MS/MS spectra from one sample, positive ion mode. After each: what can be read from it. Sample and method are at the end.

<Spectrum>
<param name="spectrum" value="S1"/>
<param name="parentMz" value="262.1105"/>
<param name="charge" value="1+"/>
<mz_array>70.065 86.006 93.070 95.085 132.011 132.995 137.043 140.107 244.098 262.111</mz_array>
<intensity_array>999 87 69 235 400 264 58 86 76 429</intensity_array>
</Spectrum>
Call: Likely formula C11H19NO4S ([M+H]+, ion C11H20NO4S+). Elutes at 2.3 min.
Peaks:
262.111 C11H20NO4S+ precursor
140.107 C8H14NO+
137.043 C8H9S+
132.995 C4H5O3S+
132.011 C4H6NO2S+
95.085 C7H11+
93.070 C7H9+
86.006 C3H4NS+
70.065 C4H8N+
Chance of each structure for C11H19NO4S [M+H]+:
O=C(O)CCCCCCC1NC(C(=O)O)CS1 (in silico): 19%
not listed: 81%

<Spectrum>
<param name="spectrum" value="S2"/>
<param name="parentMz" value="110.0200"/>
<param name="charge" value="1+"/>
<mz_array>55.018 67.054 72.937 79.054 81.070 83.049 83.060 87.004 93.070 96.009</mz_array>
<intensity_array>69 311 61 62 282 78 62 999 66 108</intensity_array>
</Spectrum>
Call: Likely magnesium adduct ion: MgC2H4N3O+. This scan alone may not settle the call. Elutes at 2.4 min.

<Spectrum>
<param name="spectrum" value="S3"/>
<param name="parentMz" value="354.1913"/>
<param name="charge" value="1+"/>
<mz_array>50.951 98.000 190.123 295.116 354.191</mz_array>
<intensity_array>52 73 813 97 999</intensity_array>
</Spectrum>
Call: Best ion formula, uncertain: C18H28NO6+. Elutes at 2.2 min.
Peaks:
354.191 C18H28NO6+ precursor
190.123 C12H16NO+

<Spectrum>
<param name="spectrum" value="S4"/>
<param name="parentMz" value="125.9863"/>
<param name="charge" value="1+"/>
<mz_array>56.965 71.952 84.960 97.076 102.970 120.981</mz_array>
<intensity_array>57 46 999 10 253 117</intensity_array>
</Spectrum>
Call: Likely calcium adduct ion: CaC3H4NO2+. Elutes at 2.3 min.

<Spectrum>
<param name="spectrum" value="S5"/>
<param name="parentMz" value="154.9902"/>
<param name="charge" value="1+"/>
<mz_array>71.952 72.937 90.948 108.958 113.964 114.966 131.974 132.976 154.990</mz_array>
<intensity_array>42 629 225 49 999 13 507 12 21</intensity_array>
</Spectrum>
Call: Reads as inorganic or metal-containing ion. Elutes at 2.2 min.

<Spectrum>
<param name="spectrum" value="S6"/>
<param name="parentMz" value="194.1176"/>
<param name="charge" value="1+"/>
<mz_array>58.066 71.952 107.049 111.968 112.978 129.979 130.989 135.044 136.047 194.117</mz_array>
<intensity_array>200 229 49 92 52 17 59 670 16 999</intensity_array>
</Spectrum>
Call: Likely formula C11H16NO2 ([M]+, ion C11H16NO2+). Elutes at 2.3 min.
Peaks:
194.117 C11H16NO2+ precursor
135.044 C8H7O2+ loss of C3H9N
107.049 C7H7O+ loss of C4H9NO
58.066 C3H8N+
Chance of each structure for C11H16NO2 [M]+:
(4-carboxyphenyl)methyl-trimethylazanium, C[N+](C)(C)Cc1ccc(C(=O)O)cc1: 48%
(3-carboxyphenyl)methyl-trimethylazanium, C[N+](C)(C)Cc1cccc(C(=O)O)c1: 3%
not listed: 49%

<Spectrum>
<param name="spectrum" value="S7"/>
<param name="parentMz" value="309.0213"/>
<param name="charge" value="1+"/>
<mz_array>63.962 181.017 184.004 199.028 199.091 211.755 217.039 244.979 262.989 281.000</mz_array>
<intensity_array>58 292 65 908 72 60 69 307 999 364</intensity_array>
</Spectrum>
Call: Likely calcium adduct ion: CaC11H13N2O4S+. Elutes at 2.2 min.

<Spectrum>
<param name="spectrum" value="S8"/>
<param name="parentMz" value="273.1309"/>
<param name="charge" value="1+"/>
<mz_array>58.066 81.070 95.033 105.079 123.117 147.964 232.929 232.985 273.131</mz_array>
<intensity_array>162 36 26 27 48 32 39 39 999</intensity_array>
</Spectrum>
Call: Reads as inorganic or metal-containing ion. This scan alone may not settle the call. Elutes at 2.3 min.

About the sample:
Species: Homo sapiens
Instrument: Q Exactive
Clinical group: sleep deprivation
Method: C18 positive mode Q Exactive
Material: blood plasma
Sampling clock time: 5:20
Time: Visit2
Extract: methanol-water (4:1)
Project: ONR Primary - Human-Plasma
